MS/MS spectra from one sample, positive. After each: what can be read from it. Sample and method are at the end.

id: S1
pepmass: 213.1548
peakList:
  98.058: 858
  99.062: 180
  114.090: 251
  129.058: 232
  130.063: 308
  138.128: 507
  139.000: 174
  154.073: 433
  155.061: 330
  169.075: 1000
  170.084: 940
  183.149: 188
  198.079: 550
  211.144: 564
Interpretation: Small ions: 138.128 C9H16N+. tR 5.3 min.

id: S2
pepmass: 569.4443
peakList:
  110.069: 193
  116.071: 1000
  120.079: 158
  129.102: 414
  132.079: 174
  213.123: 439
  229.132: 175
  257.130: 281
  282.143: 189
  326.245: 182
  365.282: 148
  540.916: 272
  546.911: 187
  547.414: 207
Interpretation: Small ions: 116.071 C5H10NO2+. tR 5.4 min.

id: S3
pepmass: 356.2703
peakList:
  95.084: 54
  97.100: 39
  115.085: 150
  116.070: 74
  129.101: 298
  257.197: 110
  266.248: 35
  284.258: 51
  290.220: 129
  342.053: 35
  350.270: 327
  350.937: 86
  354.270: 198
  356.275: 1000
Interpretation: Small ions: 116.070 C5H10NO2+, 115.085 C5H11N2O+, 97.100 C7H13+. tR 5.4 min.

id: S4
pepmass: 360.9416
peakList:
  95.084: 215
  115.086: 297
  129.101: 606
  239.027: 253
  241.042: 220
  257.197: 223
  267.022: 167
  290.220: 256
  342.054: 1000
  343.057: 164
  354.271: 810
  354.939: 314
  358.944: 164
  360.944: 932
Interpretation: Small ions: 115.086 C5H11N2O+. tR 5.4 min.

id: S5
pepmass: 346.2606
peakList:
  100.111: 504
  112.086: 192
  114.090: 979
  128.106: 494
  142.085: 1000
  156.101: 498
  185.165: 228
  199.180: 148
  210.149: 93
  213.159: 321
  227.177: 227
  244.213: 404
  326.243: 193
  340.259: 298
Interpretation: Candidate ion formulas, none certain: C18H36NO5+ (score 0.09, explains 56%). Small ions: 100.111 C6H14N+. tR 5.5 min.

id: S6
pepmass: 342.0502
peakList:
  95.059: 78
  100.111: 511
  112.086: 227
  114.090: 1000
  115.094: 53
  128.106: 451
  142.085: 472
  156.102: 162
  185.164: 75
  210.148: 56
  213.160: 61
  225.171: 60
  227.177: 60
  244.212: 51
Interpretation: Ion formula probably C16H12N3O4S+. This scan alone may not settle the call. tR 5.5 min.

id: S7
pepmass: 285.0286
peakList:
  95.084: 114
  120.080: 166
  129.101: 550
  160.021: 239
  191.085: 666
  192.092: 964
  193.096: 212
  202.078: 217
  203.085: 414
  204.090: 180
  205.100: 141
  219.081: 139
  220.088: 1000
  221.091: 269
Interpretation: Probably not a sample metabolite as such: calcium adduct ion, CaC10H14N2O3Cl+. Confidence 0.60. tR 5.5 min.

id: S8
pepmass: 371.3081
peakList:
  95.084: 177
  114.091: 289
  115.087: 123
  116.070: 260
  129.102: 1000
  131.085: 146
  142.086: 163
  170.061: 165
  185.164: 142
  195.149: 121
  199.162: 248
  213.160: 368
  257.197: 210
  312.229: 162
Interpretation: Small ions: 116.070 C5H10NO2+, 115.087 C5H11N2O+. tR 5.5 min.

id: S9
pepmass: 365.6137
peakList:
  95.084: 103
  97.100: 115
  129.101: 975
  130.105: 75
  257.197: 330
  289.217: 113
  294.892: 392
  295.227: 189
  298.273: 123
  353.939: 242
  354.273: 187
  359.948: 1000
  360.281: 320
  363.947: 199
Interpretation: Small ions: 97.100 C7H13+. tR 5.6 min.

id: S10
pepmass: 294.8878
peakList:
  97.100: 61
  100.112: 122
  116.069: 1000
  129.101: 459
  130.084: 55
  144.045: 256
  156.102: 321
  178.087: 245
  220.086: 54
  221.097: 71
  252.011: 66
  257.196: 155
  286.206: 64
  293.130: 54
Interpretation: Not annotated. tR 5.6 min.

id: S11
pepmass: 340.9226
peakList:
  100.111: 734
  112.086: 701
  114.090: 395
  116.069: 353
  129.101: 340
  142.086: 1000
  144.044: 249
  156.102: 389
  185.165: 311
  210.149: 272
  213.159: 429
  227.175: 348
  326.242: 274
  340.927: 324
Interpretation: Small ions: 116.069 C5H10NO2+, 100.111 C6H14N+. tR 5.6 min.

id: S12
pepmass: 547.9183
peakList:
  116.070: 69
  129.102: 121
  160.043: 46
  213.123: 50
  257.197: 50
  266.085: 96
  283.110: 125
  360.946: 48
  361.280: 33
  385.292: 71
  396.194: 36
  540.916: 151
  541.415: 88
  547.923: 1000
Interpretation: Small ions: 116.070 C5H10NO2+. tR 5.6 min.

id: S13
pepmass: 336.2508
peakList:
  100.111: 947  # C6H14N+
  116.069: 582  # C5H10NO2+
  129.101: 627
  142.087: 439  # C7H12NO2+ (C13H22O lost)
  144.045: 1000  # C9H6NO+ (C11H28O2 lost)
  189.033: 562
  216.208: 478
  227.175: 706  # C17H23+ (C3H11NO3 lost)
  257.197: 378
  290.219: 294
  290.727: 442
  326.243: 346
  327.244: 391
  336.256: 421
Interpretation: Ion formula probably C20H34NO3+. This scan alone may not settle the call. Confidence 0.83. tR 5.6 min.

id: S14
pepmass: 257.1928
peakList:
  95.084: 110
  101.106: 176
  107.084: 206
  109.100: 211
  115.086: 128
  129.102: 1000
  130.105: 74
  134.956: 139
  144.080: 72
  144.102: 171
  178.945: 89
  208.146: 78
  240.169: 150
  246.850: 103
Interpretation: Possibly a dimer of the ion at 129.102. Candidate ion formulas, none certain: C12H25N4O2+ (score 0.41, explains 68%). Small ions: 101.106 C5H13N2+. tR 5.6 min.

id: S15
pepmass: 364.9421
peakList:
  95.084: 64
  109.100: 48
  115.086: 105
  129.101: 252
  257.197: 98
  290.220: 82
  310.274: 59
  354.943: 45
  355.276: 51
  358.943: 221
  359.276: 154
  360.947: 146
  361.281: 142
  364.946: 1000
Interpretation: Small ions: 115.086 C5H11N2O+. tR 5.6 min.

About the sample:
Source: Photorhabdus or Xenorhabdus
Instrument: impact
Preparation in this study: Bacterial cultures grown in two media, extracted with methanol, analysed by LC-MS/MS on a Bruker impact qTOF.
Method: Bruker impact qTOF LC-MS/MS
Material: bacterial culture extract
Extract: methanol
Dataset: PhotoXeno Thai screen
MassIVE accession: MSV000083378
